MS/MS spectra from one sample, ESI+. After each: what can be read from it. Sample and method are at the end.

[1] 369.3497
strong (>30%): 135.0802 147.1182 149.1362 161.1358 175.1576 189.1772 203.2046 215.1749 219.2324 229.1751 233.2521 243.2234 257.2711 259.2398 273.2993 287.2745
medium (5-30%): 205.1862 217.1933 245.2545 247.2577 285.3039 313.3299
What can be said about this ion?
Composition C27H45+; not identified further. A better scan would help confirm this. Much of the strong signal is not assigned to this ion. tR 46.9 min.

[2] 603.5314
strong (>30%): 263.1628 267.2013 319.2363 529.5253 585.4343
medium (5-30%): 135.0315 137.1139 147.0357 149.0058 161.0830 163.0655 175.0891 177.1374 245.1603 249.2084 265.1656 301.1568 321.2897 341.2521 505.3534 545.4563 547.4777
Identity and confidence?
Composition C39H71O4+; not identified further. A better scan would help confirm this. tR 47.0 min.

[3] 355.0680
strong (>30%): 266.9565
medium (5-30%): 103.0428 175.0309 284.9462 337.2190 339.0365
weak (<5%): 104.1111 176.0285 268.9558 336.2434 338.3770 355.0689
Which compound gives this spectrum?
Reads as siloxane background ion. A better scan would help confirm this. Confidence 0.93. tR 47.1 min.

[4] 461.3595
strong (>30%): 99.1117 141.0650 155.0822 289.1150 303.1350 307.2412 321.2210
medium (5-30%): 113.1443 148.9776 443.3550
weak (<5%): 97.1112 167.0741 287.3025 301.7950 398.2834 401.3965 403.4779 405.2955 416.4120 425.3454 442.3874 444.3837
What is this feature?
Composition C29H49O4+; not identified further. A better scan would help confirm this. Much of the strong signal is not assigned to this ion. tR 47.3 min.

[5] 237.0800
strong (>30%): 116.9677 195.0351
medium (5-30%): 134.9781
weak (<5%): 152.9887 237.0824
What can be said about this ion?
Reads as calcium adduct ion (CaC8H21O3S+). Confidence 0.93. tR 47.3 min.

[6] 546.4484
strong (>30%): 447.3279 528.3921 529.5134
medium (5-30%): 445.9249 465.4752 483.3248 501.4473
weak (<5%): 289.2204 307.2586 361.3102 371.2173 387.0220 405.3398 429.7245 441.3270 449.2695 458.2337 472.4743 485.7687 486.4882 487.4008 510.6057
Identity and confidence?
Best ion formula, uncertain: C34H60NO4+. A better scan would help confirm this. Much of the strong signal is not assigned to this ion. tR 47.4 min.

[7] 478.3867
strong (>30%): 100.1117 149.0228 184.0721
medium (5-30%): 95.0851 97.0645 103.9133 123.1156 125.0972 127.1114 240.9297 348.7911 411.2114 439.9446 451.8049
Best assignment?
Small ions: 127.1114 C8H15O+, 123.1156 C9H15+, 100.1117 C6H14N+, 97.0645 C6H9O+, 95.0851 C7H11+. tR 47.5 min.

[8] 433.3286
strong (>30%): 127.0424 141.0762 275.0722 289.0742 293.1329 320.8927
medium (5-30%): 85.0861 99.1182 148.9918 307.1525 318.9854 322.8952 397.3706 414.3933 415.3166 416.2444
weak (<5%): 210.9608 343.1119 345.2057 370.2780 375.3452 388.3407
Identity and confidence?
Best ion formula, uncertain: C27H45O4+. Much of the strong signal is not assigned to this ion. tR 47.6 min.

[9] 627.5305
strong (>30%): 95.0852 [C7H11+] 109.1008 [C8H13+] 119.0850 [C9H11+] 237.0779 341.3033 [C21H41O3+]
medium (5-30%): 91.0539 [C7H7+] 93.0695 [C7H9+] 97.1009 [C7H13+] 105.0694 [C8H9+] 107.0852 [C8H11+] 111.1164 [C8H15+] 117.0694 [C9H9+] 121.1007 [C9H13+] 123.1163 [C9H15+] 131.0849 [C10H11+] 133.1006 [C10H13+] 147.1159 [C11H15+] 157.1003 [C12H13+] 203.1782 [C15H23+] 238.0787 395.3125 [C24H43O4+] 627.5336 [C41H71O4+ (precursor)]
Identity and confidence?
Best ion formula, uncertain: C41H71O4+. Confidence 0.69. tR 47.7 min.

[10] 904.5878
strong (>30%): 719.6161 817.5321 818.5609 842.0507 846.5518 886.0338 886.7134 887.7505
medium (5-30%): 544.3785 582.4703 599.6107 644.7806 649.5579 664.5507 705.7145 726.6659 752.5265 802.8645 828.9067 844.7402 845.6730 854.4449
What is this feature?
Best ion formula, uncertain: C47H87NO13P+. tR 47.8 min.

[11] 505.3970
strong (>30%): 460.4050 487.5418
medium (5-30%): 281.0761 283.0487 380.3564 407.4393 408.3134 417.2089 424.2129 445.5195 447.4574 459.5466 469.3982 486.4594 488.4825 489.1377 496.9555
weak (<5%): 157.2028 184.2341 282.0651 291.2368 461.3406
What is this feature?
Best ion formula, uncertain: C30H53N2O4+. A better scan would help confirm this. Much of the strong signal is not assigned to this ion. tR 48.3 min.

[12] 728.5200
strong (>30%): 146.9812 [C2H5NaO4P+] 523.4695 545.4518 669.4435 [C35H67NaO8P+ (C3H9N lost)] 728.5170 [C38H76NNaO8P+ (precursor)]
weak (<5%): 184.0725 413.2043 441.2355 472.2781 478.3288
Best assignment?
Ion C38H76NNaO8P+, likely [M+Na]+ of C38H76NO8P; structure open. Likely class: Glycerophospholipids. Confidence 0.90. tR 48.4 min.

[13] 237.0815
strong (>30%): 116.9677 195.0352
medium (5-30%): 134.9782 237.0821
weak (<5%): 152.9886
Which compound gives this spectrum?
Reads as calcium adduct ion (CaC8H21O3S+). Confidence 0.93. tR 48.4 min.

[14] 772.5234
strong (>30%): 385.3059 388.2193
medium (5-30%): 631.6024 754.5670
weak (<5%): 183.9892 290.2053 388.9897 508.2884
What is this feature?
Composition C45H75NO7P+; not identified further. Likely class: Glycerophospholipids. A better scan would help confirm this. Confidence 0.97. tR 48.5 min.

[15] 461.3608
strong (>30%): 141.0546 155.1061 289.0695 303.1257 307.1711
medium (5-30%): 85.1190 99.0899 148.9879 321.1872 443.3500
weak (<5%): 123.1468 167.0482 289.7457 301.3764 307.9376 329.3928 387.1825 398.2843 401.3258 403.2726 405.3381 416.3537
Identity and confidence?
Best ion formula, uncertain: C29H49O4+. A better scan would help confirm this. Much of the strong signal is not assigned to this ion. tR 48.5 min.

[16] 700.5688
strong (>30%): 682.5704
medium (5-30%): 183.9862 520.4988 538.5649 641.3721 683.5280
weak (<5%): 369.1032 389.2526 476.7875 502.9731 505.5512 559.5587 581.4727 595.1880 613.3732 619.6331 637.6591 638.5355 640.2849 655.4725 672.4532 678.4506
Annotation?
Best ion formula, uncertain: C40H78NO8+. Much of the strong signal is not assigned to this ion. tR 48.6 min.

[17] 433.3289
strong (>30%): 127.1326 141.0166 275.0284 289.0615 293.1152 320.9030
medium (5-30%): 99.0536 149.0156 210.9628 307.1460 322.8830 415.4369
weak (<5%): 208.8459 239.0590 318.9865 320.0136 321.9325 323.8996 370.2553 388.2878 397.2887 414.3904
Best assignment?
Best ion formula, uncertain: C27H45O4+. A better scan would help confirm this. Much of the strong signal is not assigned to this ion. tR 48.8 min.

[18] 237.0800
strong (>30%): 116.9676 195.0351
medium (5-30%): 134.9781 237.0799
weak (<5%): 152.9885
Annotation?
Reads as calcium adduct ion (CaC8H21O3S+). Confidence 0.93. tR 49.5 min.

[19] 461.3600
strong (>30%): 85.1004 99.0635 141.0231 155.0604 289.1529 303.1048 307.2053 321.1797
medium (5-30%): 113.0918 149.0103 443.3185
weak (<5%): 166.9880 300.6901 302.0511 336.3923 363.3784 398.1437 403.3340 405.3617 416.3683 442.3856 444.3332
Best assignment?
Composition C29H49O4+; not identified further. A better scan would help confirm this. Much of the strong signal is not assigned to this ion. tR 49.7 min.

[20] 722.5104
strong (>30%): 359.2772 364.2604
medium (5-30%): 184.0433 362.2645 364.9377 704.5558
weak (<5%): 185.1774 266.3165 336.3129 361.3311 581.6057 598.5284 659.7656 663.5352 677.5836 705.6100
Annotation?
Best ion formula, uncertain: C41H73NO7P+. Confidence 0.58. tR 49.9 min.

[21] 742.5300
strong (>30%): 184.0724 313.2726 [C19H37O3+] 314.2756 315.2785 601.5075
medium (5-30%): 91.0540 [C7H7+] 93.0696 [C7H9+] 95.0853 [C7H11+] 105.0695 [C8H9+] 109.1008 [C8H13+] 119.0850 [C9H11+] 120.0883 121.1006 [C9H13+] 123.1167 [C9H15+] 133.1007 [C10H13+] 134.1042 203.1788 [C15H23+] 204.1814 239.2357 [C16H31O+] 240.2392 599.5004 600.5020
Which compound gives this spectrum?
Best ion formula, uncertain: C39H78NNaO8P+. The call may need more than this one scan. Confidence 0.65. tR 50.0 min.

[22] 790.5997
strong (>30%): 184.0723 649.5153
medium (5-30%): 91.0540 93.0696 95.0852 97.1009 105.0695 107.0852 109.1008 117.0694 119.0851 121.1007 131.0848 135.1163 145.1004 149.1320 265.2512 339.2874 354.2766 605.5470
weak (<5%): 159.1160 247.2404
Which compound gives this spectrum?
Small ions: 149.1320 C11H17+, 145.1004 C11H13+, 135.1163 C10H15+, 131.0848 C10H11+, 121.1007 C9H13+, 119.0851 C9H11+, 117.0694 C9H9+, 109.1008 C8H13+, 107.0852 C8H11+, 105.0695 C8H9+, 97.1009 C7H13+, 95.0852 C7H11+, 93.0696 C7H9+, 91.0540 C7H7+. tR 50.2 min.

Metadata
Species: Mus musculus
Instrument: LTQ Orbitrap Velos
Time: 1 days
Treatment: mock infection (PBS)
Method: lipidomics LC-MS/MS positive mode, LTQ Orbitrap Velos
Material: lung
Dataset: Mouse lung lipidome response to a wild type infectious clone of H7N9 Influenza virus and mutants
